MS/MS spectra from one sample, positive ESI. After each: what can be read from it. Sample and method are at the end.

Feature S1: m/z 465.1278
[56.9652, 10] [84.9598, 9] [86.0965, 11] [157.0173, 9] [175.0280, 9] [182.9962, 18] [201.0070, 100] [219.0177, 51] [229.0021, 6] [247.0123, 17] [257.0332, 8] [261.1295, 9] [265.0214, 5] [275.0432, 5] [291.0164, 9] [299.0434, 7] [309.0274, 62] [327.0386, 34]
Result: Formula candidates: C16H25N4O10S+, score 0.09. By mass alone: 86.0965 C5H12N+. Retention 0.7 min.

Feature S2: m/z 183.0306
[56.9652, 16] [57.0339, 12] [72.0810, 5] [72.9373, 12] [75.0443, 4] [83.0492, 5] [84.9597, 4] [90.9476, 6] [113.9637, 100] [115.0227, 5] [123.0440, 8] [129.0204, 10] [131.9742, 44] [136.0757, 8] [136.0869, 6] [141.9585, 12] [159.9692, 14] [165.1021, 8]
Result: Likely iron adduct ion: FeC4H15O4+. (p = 0.71). Retention 0.7 min.

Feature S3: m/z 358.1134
[56.9652, 27] [57.0340, 25](C3H5O+) [70.0654, 77](C4H8N+) [72.0811, 38](C4H10N+) [86.0965, 100](C5H12N+) [89.0599, 21](C4H9O2+) [110.0712, 22] [116.0708, 38](C5H10NO2+) [178.0502, 33](C9H8NO3+) [179.0342, 40](C9H7O4+) [182.0449, 39](C8H8NO4+) [187.0278, 50] [196.0607, 31](C9H10NO4+) [201.0071, 90] [203.0226, 25] [205.0386, 42] [215.1394, 28] [219.0180, 36]
Result: Best ion formula, uncertain: C15H20NO9+. (p = 0.86). Retention 0.7 min.

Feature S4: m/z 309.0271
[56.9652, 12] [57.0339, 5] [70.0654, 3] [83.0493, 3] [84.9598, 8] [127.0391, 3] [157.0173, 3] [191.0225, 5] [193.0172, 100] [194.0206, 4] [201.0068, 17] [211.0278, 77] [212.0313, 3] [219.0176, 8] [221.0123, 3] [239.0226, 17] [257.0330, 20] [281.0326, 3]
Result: Likely metal adduct ion. (p = 0.52). Retention 0.7 min.

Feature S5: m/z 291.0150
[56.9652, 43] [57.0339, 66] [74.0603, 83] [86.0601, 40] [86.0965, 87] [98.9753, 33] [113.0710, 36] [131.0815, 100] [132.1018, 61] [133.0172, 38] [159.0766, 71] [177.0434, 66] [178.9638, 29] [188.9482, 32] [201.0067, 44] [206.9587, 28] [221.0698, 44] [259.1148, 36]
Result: By mass alone: 86.0965 C5H12N+, 86.0601 C4H8NO+, 74.0603 C3H8NO+, 57.0339 C3H5O+. Possible markers: 86.0965 (leucine or isoleucine immonium). Retention 0.8 min.

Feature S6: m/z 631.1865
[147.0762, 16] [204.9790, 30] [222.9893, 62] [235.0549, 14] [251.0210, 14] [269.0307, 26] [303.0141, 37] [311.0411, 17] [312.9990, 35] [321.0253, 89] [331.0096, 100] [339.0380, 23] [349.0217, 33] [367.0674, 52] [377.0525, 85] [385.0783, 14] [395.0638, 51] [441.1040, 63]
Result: By mass alone: 147.0762 C5H11N2O3+. Retention 0.8 min.

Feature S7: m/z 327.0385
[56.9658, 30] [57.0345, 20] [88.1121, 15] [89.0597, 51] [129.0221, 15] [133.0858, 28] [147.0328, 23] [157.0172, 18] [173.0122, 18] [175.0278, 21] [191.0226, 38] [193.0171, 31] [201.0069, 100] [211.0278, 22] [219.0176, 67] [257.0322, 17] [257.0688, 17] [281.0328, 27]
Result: Likely metal adduct ion. (p = 0.63). Retention 0.8 min.

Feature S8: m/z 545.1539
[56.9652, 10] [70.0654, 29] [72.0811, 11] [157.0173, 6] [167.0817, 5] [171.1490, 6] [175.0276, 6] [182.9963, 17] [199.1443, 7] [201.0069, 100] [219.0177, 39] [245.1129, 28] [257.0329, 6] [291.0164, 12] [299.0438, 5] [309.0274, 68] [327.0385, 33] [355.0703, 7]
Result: By mass alone: 171.1490 C9H19N2O+, 167.0817 C8H11N2O2+, 72.0811 C4H10N+, 70.0654 C4H8N+. Possible markers: 70.0654 (proline immonium). Retention 0.8 min.

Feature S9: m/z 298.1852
[56.9653, 25] [84.0809, 10] [84.9597, 11] [86.0965, 12] [87.0441, 42](C4H7O2+) [89.0597, 70](C4H9O2+) [103.0389, 100](C4H7O3+) [120.0807, 50] [121.0855, 13] [129.1023, 9] [131.0702, 22](C6H11O3+) [133.0858, 35] [191.1179, 11] [201.0068, 20] [201.0431, 16] [207.1227, 16](C9H19O5+) [235.1180, 11](C10H19O6+) [253.1279, 25](C10H21O7+)
Result: Best ion formula, uncertain: C12H28NO7+. A better scan would help confirm this. (p = 0.88). Retention 0.8 min.

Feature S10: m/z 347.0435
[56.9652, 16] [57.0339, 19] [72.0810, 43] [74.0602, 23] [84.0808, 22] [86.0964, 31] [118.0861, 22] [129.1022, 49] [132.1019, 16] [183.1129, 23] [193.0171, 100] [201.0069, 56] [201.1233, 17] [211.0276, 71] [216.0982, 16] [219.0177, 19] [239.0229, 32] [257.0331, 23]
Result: By mass alone: 132.1019 C6H14NO2+, 129.1022 C6H13N2O+, 118.0861 C5H12NO2+, 86.0964 C5H12N+, 84.0808 C5H10N+, 74.0602 C3H8NO+, 72.0810 C4H10N+, 57.0339 C3H5O+. Possible markers: 86.0964 (leucine or isoleucine immonium), 84.0808 (lysine or pipecolate immonium). Retention 0.8 min.

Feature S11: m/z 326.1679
[70.0654, 48](C4H8N+) [72.0811, 17](C4H10N+) [85.0284, 14](C4H5O2+) [86.0965, 16](C5H12N+) [88.0757, 22](C4H10NO+) [88.1121, 31](C5H14N+) [89.0597, 63](C4H9O2+) [110.0713, 53](C5H8N3+) [133.0859, 32] [193.0172, 54] [201.0070, 22] [211.0278, 43] [213.1228, 18](C10H17N2O3+) [227.1001, 48](C8H16N2NaO4+) [239.0226, 21] [239.1491, 18] [257.0331, 29] [326.1680, 100](C13H25N3NaO5+ (precursor))
Result: Best ion formula, uncertain: C13H25N3NaO5+. This ion alone may not settle the call. (p = 0.69). Retention 0.9 min.

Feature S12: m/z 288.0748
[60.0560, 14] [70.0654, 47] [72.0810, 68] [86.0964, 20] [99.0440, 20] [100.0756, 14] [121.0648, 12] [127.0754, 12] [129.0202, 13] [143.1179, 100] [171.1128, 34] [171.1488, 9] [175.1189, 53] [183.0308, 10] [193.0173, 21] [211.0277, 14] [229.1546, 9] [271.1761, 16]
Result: By mass alone: 171.1128 C8H15N2O2+, 127.0754 C7H11O2+, 121.0648 C8H9O+, 100.0756 C5H10NO+, 99.0440 C5H7O2+, 86.0964 C5H12N+, 72.0810 C4H10N+, 70.0654 C4H8N+. Possible markers: 86.0964 (leucine or isoleucine immonium), 70.0654 (proline immonium). Retention 0.9 min.

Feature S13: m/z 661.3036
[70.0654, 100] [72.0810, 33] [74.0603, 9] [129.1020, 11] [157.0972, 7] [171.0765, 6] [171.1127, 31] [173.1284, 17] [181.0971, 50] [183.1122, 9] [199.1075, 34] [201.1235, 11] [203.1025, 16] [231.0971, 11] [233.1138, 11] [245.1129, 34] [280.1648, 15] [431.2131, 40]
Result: Formula candidates: C27H45N6O13+, score 0.09. By mass alone: 173.1284 C8H17N2O2+, 171.1127 C8H15N2O2+, 171.0765 C7H11N2O3+, 157.0972 C7H13N2O2+, 129.1020 C6H13N2O+, 74.0603 C3H8NO+, 72.0810 C4H10N+, 70.0654 C4H8N+. Possible markers: 70.0654 (proline immonium). Retention 0.9 min.

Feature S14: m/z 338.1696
[70.0654, 8](C4H8N+) [72.0811, 8](C4H10N+) [74.0603, 6](C3H8NO+) [86.0965, 7](C5H12N+) [120.0808, 100](C8H10N+) [128.1070, 13](C7H14NO+) [129.1022, 10](C6H13N2O+) [136.0758, 13](C8H10NO+) [175.1189, 5] [176.1069, 7](C11H14NO+) [182.0806, 5](C9H12NO3+) [190.1231, 4](C12H16NO+) [191.1178, 36](C11H15N2O+) [193.0958, 5] [219.1130, 8](C12H15N2O2+) [221.1284, 11](C12H17N2O2+) [249.1236, 9](C13H17N2O3+) [320.1602, 6](C16H22N3O4+)
Result: Tentatively Thr-Ala-Phe, CC(NC(=O)C(N)C(C)O)C(=O)NC(Cc1ccccc1)C(=O)O or a related isomer (C16H23N3O5, [M+H]+). (p = 0.50). Retention 1.0 min.

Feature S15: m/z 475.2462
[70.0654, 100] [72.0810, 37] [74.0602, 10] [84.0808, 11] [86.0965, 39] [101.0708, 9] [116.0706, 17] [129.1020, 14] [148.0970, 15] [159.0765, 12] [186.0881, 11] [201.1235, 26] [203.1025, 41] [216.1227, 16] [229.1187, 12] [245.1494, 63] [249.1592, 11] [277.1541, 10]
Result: Formula candidates: C22H39N2O7S+, score 0.28. By mass alone: 159.0765 C6H11N2O3+, 148.0970 C6H14NO3+, 129.1020 C6H13N2O+, 116.0706 C5H10NO2+, 101.0708 C4H9N2O+, 86.0965 C5H12N+, 84.0808 C5H10N+, 74.0602 C3H8NO+, 72.0810 C4H10N+, 70.0654 C4H8N+. Possible markers: 86.0965 (leucine or isoleucine immonium), 70.0654 (proline immonium). Retention 1.0 min.

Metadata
Organism or sample type: Homo sapiens
MS platform: Q Exactive
Study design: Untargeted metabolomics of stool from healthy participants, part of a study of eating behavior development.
Clinical group: healthy
Method: C18 RP-UHPLC, Q Exactive, positive mode
Extract: ethanol-water (9:1)
Material: stool
Data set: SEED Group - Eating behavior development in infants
Keywords: Metabolomics
Repository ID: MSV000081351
